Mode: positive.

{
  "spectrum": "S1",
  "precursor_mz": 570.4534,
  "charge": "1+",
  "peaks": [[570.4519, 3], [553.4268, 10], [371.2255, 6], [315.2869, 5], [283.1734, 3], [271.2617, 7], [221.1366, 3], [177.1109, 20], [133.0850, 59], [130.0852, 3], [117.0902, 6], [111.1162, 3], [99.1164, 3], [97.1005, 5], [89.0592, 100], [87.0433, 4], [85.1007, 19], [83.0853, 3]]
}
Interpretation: C29H64NO9+; most likely C29H60O9 as [M+NH4]+. No structure assigned. It comes off at 10.9 min.
Candidates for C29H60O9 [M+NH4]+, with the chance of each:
CCCCCCCCCCCCCOCCOCCOCCOCCOCCOCCOCCOCCO, p=24%
CCCCCCCCCCCCOCCOCCOCCOCCOCCOCCOCCOCCOC, p=4%
CC(C)CCCCCCCCCCOCCOCCOCCOCCOCCOCCOCCOCCO, p=3%
none of these, p=69%
Annotated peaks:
570.4519 precursor
553.4268 C29H61O9+ loss of NH3
371.2255 C16H35O9+
271.2617 C17H35O2+
177.1109 C8H17O4+
133.0850 C6H13O3+
117.0902 C6H13O2+
97.1005 C7H13+
89.0592 C4H9O2+
87.0433 C4H7O2+
85.1007 C6H13+

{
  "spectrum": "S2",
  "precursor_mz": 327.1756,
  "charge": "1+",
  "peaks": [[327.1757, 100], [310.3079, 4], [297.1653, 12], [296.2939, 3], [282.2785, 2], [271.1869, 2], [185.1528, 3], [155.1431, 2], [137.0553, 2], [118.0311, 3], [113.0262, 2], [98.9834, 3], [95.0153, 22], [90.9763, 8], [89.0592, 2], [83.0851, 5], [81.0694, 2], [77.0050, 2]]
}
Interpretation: Tentative composition C15H28NaO6+. It comes off at 10.6 min.

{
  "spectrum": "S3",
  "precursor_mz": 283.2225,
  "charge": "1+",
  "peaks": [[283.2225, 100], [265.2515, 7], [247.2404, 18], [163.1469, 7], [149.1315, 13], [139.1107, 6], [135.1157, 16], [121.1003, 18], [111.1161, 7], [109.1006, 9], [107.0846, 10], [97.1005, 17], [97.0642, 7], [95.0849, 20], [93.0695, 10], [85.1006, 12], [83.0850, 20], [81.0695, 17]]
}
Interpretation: Unassigned. It comes off at 10.5 min.

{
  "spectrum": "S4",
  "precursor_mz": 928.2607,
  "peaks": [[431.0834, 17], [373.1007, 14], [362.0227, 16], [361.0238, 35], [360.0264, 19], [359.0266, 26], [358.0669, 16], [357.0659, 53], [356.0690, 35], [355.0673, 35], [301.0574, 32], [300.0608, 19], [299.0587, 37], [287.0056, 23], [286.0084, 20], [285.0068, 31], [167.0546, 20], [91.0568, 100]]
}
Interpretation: Unknown. It comes off at 10.9 min.

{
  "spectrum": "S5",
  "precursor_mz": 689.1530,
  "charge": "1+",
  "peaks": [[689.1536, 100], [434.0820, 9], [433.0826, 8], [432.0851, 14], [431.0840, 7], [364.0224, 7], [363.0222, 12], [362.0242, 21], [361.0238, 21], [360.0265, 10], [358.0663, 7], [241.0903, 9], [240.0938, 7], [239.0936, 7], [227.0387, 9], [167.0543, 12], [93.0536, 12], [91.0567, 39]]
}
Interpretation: No confident match or formula. It comes off at 11.2 min.

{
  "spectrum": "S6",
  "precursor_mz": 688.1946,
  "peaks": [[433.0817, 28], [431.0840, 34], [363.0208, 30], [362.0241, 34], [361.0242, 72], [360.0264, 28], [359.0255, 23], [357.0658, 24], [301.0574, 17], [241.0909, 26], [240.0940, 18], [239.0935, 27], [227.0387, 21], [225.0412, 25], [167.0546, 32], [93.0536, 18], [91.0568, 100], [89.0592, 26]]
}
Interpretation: No confident match or formula. It comes off at 11.3 min.

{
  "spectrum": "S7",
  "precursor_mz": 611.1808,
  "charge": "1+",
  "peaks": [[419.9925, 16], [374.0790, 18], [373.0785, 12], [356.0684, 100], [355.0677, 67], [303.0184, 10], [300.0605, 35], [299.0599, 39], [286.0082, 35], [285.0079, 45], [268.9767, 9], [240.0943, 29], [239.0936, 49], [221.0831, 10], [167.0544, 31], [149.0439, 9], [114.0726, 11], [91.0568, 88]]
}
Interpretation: Likely siloxane background ion. A better scan would help confirm this. It comes off at 12.0 min.

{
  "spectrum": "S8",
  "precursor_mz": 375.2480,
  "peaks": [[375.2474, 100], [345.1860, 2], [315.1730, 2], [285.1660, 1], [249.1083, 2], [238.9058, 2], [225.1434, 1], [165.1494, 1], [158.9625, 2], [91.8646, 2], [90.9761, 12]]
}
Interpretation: Ion formula C21H36NaO4+; adduct and structure open. Another ion of the same compound would help confirm this. It comes off at 10.6 min.

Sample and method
Instrument: Q Exactive
Run type: blank
Data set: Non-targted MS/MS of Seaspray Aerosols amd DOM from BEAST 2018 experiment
Keywords: DOM, Seaspray, Aerosol
